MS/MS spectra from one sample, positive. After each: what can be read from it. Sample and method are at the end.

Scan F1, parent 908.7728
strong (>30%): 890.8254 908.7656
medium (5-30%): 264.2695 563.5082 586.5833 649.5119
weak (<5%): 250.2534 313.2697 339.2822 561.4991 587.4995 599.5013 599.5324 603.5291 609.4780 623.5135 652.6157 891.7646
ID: Ion formula C58H102NO6+; adduct and structure open. A better scan would help confirm this. It comes off at 10.2 min.

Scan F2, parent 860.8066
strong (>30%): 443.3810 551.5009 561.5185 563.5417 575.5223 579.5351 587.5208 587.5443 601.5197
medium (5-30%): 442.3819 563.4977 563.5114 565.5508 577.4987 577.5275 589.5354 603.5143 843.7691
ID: Likely formula C55H102O5 ([M+NH4]+, ion C55H106NO5+). It comes off at 10.8 min.

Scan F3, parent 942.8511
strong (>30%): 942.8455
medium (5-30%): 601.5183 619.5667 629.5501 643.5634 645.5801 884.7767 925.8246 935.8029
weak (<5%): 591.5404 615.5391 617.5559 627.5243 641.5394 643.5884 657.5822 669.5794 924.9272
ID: Ion formula C60H112NO6+; adduct and structure open. Class: Glycerolipids. (p = 0.98). It comes off at 10.8 min.
Annotated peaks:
  942.8455 C60H112NO6+ precursor
  925.8246 C60H109O6+ loss of NH3
  669.5794 C44H77O4+
  657.5822 C43H77O4+
  645.5801 C42H77O4+
  643.5884 C39H79O6+
  643.5634 C42H75O4+
  641.5394 C41H71NO4+•
  629.5501 C41H73O4+
  627.5243 C40H69NO4+•
  619.5667 C40H75O4+
  601.5183 C39H69O4+

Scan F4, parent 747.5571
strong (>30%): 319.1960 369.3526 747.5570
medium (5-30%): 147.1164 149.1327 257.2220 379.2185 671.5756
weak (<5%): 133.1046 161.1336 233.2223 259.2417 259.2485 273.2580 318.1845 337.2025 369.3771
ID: Fragments with one fitting formula: 149.1327 C11H17+, 147.1164 C11H15+. It comes off at 10.7 min.

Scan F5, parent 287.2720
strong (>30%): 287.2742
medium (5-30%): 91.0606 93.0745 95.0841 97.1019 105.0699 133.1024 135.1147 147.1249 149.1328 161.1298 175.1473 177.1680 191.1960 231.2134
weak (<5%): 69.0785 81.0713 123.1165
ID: Ion formula C21H35+; adduct and structure open. A better scan would help confirm this. It comes off at 10.7 min.

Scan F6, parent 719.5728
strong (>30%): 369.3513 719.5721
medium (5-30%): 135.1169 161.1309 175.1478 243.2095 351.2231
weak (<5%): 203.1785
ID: Probably CE 22:6, C49H76O2, as [M+Na]+. (p = 0.75). It comes off at 10.5 min.
Annotated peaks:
  719.5721 C49H76NaO2+ precursor
  175.1478 C13H19+
  135.1169 C10H15+

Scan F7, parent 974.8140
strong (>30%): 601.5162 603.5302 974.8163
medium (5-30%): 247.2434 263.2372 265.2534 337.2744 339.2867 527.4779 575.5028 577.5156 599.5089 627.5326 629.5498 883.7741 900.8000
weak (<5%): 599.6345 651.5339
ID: Ion formula C63H108NO6+; adduct and structure open. It comes off at 10.4 min.

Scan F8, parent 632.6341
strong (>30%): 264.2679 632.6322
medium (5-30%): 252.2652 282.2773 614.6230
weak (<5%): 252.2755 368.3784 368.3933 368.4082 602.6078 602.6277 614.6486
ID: Best ion formula, uncertain: C42H82NO2+. Class: Sphingolipids. A better scan would help confirm this. (p = 0.81). It comes off at 10.5 min.
Annotated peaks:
  632.6322 C42H82NO2+ precursor
  614.6230 C42H80NO+ loss of H2O
  264.2679 C18H34N+

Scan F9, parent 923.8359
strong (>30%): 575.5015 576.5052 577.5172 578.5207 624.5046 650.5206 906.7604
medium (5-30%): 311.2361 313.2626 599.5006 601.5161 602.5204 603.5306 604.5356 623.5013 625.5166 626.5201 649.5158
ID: Best ion formula, uncertain: C59H112NaO5+. Another ion of the same compound would help confirm this. It comes off at 10.2 min.

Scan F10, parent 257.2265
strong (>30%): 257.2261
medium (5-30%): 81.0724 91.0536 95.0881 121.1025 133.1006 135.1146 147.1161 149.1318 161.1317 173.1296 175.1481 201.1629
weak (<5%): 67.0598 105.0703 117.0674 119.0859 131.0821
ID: Best ion formula, uncertain: C19H29+. It comes off at 10.7 min.

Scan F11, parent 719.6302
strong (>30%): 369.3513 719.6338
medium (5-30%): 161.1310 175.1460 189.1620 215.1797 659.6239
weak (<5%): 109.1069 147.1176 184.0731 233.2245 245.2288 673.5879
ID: Tentatively CCCCCc1oc(CCCCCCCCCCC(=O)OC2CCC3(C)C(=CCC4C3CCC3(C)C(C(C)CCCC(C)C)CCC43)C2)c(C)c1C or a related isomer (C49H82O3, [M+H]+). Class: Steroids and steroid derivatives. A better scan would help confirm this. (p = 0.51). It comes off at 10.9 min.
Candidates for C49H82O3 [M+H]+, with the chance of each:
  0.15 CCCCCc1oc(CCCCCCCCCCC(=O)OC2CCC3(C)C(=CCC4C3CCC3(C)C(C(C)CCCC(C)C)CCC43)C2)c(C)c1C
  0.11 CCCc1oc(CCCCCCCCCCCCC(=O)OC2CCC3(C)C(=CCC4C3CCC3(C)C(C(C)CCCC(C)C)CCC43)C2)c(C)c1C
  0.74 something else
Annotated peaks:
  719.6338 C49H83O3+ precursor
  369.3513 C27H45+
  215.1797 C16H23+
  147.1176 C11H15+

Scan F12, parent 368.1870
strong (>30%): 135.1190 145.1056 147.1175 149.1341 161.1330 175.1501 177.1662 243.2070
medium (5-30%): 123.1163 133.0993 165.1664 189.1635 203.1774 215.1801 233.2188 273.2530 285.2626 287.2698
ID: Best ion formula, uncertain: C22H26NO4+. A better scan would help confirm this. Some main peaks are unassigned, so the spectrum may be mixed. It comes off at 10.7 min.

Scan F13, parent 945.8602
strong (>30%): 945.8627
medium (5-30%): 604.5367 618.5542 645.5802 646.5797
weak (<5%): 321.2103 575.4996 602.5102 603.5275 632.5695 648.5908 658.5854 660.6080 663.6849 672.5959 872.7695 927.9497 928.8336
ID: Best ion formula, uncertain: C59H113N2O6+. Another ion of the same compound would help confirm this. (p = 0.86). It comes off at 10.9 min.
Annotated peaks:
  945.8627 C59H113N2O6+ precursor
  928.8336 C59H110NO6+ loss of NH3
  872.7695 C55H102NO6+ loss of C4H11N
  672.5959 C43H78NO4+
  648.5908 C41H78NO4+
  646.5797 C41H76NO4+
  575.4996 C32H67N2O6+

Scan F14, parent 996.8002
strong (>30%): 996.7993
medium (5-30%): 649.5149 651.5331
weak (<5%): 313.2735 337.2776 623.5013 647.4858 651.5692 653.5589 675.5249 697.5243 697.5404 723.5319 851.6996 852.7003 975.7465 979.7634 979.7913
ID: Ion formula C65H106NO6+; adduct and structure open. Class: Glycerolipids. (p = 0.96). It comes off at 10.1 min.
Annotated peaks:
  996.7993 C65H106NO6+ precursor
  852.7003 C58H92O4+•
  851.6996 C54H93NO6+•
  723.5319 C49H71O4+
  697.5404 C44H73O6+
  675.5249 C44H69NO4+•
  651.5692 C44H75O3+
  651.5331 C43H71O4+
  623.5013 C41H67O4+
  313.2735 C19H37O3+

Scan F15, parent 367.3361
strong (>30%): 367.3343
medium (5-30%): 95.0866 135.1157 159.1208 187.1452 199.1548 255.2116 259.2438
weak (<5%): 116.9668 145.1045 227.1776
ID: Best ion formula, uncertain: C27H43+. It comes off at 10.8 min.

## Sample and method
Species named by the depositors: Homo sapiens/Rattus norvegicus
Sample: method: QTOF positive mode
Study: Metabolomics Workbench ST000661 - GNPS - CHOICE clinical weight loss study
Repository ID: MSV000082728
